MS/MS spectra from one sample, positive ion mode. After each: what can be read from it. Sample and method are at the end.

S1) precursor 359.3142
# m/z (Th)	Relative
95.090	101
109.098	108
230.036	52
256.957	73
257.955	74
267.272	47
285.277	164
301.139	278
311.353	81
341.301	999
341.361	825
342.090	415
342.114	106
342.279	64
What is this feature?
Best ion formula, uncertain: C21H43O4+. Retention time: 222 s.

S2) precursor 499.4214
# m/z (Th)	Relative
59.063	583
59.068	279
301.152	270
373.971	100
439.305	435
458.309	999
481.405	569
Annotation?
Best ion formula, uncertain: C32H55N2O2+. This ion alone may not settle the call. Retention time: 225 s.

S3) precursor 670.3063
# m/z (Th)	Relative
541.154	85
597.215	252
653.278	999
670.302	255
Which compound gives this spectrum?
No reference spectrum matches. Ranked ion formulas (unconfirmed): C32H48NO14+, score 0.80. Top candidate: [M+NH4]+ of C32H44O14. Assuming C32H48NO14+: peaks explained: 653.278 C32H45O14+, 597.215 C28H37O14+, 541.154 C24H29O14+. Precursor loses NH3 to 653.278. Retention time: 223 s.

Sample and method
Organism: Homo sapiens
Sample: strain: HuH-7_Lok; material: cells; dose: 200 uM; method: positive mode QTOF; medium: delipidated serum DMEM; time: 24 hours; treatment: BSA-oleic acid; genotype: scrambled control
Dataset: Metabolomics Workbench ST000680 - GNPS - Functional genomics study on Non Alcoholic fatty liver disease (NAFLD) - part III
Keywords: Metabolomics Workbench, ST000680, MS analysis
